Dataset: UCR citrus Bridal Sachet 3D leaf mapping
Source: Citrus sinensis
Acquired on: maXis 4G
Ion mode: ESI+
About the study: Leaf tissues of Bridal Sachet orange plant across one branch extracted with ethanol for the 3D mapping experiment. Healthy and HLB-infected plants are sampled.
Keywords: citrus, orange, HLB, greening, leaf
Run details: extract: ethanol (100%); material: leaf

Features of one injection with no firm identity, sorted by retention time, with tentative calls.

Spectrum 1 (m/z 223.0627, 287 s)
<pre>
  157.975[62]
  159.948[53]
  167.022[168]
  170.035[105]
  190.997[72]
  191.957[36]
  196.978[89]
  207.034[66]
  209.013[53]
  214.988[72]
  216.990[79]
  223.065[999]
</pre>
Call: Likely siloxane background ion. A better scan would help confirm this.

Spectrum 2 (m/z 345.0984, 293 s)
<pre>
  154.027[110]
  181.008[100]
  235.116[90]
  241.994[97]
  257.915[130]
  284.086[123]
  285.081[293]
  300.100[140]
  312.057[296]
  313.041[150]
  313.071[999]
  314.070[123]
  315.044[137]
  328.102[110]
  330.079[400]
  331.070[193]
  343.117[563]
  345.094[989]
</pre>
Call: The ion is C18H17O7+. A better scan would help confirm this.

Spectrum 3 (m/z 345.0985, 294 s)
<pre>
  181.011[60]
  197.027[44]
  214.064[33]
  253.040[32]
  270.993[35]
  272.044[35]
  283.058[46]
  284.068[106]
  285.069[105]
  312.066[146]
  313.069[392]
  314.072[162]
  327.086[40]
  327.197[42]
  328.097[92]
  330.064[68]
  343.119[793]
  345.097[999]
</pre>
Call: The ion is C18H17O7+. A better scan would help confirm this.

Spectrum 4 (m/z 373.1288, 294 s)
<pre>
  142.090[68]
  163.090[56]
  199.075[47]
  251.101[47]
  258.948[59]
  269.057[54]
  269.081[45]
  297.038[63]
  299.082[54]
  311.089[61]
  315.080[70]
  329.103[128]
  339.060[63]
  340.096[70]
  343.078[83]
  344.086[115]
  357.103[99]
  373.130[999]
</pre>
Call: Tentative composition C20H21O7+.

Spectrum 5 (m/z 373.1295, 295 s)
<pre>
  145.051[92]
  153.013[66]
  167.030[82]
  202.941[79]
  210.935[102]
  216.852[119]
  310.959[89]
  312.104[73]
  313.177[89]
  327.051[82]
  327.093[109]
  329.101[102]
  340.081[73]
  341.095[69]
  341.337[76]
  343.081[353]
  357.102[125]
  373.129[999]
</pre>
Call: The ion is C20H21O7+. A better scan would help confirm this.

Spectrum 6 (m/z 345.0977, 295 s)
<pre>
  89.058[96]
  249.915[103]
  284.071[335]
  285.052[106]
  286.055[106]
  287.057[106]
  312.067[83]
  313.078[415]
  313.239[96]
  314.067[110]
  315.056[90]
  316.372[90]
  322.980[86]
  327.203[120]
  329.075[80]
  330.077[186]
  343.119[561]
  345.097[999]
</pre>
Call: The ion is C18H17O7+. A better scan would help confirm this. Some main peaks are unassigned, so the spectrum may be mixed.

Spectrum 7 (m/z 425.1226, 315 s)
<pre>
  204.920[34]
  212.952[31]
  264.896[32]
  294.838[35]
  302.916[34]
  315.887[24]
  330.925[26]
  336.968[26]
  356.911[26]
  380.054[50]
  395.075[450] [C19H16NaO8+ loss of C2H6]
  396.069[112]
  397.065[69]
  410.099[129]
  411.101[74] [C20H20NaO8+ loss of CH2]
  413.799[32]
  420.484[26]
  425.123[999] [C21H22NaO8+ precursor]
</pre>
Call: Likely formula C21H22O8 ([M+Na]+, ion C21H22NaO8+). A better scan would help confirm this.

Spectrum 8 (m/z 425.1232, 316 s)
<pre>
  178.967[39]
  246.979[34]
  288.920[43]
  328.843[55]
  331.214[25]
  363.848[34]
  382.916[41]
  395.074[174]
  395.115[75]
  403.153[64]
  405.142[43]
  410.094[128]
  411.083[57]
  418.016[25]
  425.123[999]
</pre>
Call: The ion is C21H22NaO8+. A better scan would help confirm this.

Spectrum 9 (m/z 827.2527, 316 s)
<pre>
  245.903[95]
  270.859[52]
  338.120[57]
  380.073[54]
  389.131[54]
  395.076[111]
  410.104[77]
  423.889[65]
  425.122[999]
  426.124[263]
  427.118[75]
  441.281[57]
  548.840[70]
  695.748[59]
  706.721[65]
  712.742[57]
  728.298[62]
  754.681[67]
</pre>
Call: [2M+Na]+ of C21H22O8; a weak lead is Nobiletin, COc1ccc(-c2cc(=O)c3c(OC)c(OC)c(OC)c(OC)c3o2)cc1OC or something close to it. Another ion of the same compound would help confirm this.

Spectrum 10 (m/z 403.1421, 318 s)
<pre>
  211.021[59]
  215.028[78]
  215.082[48]
  231.066[53] [C13H11O4+]
  259.054[50]
  259.109[50] [C19H15O+]
  279.073[48]
  287.058[45]
  312.062[101]
  314.095[53]
  329.072[56]
  355.069[56]
  358.074[112]
  373.090[590] [C19H17O8+ loss of C2H6]
  374.074[50]
  387.112[48]
  388.116[134]
  403.141[999] [C21H23O8+ precursor]
</pre>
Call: Likely formula C21H22O8 ([M+H]+, ion C21H23O8+). Class: Flavonoids. A better scan would help confirm this.
Possible structures for C21H22O8 [M+H]+ (probability): Nobiletin, COc1ccc(-c2cc(=O)c3c(OC)c(OC)c(OC)c(OC)c3o2)cc1OC (6%); 3-Methoxytangeretin, COc1ccc(-c2oc3c(OC)c(OC)c(OC)c(OC)c3c(=O)c2OC)cc1 (3%); COc1ccc(OC)c(-c2cc(=O)c3c(OC)c(OC)c(OC)c(OC)c3o2)c1 (3%); Hexamethylquercetagetin, COc1ccc(-c2oc3cc(OC)c(OC)c(OC)c3c(=O)c2OC)cc1OC (3%); something else (85%)

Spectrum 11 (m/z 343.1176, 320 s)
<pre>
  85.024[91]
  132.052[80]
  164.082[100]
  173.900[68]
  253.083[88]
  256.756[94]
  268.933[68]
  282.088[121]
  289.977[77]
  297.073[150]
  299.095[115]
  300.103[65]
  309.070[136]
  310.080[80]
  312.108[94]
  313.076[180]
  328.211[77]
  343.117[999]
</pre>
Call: Likely formula C19H18O6 ([M+H]+, ion C19H19O6+).

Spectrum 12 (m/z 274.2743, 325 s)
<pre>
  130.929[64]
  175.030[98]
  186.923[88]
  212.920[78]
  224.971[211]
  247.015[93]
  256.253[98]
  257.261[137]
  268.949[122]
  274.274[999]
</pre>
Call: Tentative composition C16H36NO2+.

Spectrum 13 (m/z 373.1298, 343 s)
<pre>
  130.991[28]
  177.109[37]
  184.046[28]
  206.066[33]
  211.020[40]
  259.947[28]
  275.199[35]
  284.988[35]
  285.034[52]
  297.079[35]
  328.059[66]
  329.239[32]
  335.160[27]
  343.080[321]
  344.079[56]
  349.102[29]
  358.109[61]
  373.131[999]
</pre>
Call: [M+H]+ of C20H20O7; a weak lead is Tangeritin, COc1ccc(-c2cc(=O)c3c(OC)c(OC)c(OC)c(OC)c3o2)cc1 or something close to it.

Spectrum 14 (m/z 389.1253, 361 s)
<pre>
  133.085[67]
  169.018[45]
  197.000[38]
  220.988[38]
  245.075[46]
  273.080[35]
  316.059[82]
  328.059[35]
  328.098[78]
  330.071[40]
  342.133[38]
  343.083[38] [C18H15O7+ loss of C2H6O]
  353.432[48]
  359.075[444] [C18H15O8+ loss of C2H6]
  360.087[42]
  374.099[75]
  387.226[45]
  389.126[999] [C20H21O8+ precursor]
</pre>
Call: Tentative composition C20H21O8+. Class: Flavonoids.

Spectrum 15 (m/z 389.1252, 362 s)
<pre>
  177.108[23]
  197.009[68] [C8H5O6+]
  212.027[24]
  269.036[23]
  316.058[40]
  331.085[23]
  341.065[79] [C18H13O7+ loss of C2H8O]
  342.066[29]
  342.114[27]
  343.087[28]
  344.054[26]
  357.092[27] [C19H17O7+ loss of CH4O]
  357.910[24]
  359.075[329] [C18H15O8+ loss of C2H6]
  360.080[38]
  373.104[35]
  374.109[55]
  389.125[999] [C20H21O8+ precursor]
</pre>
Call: Tentative composition C20H21O8+.
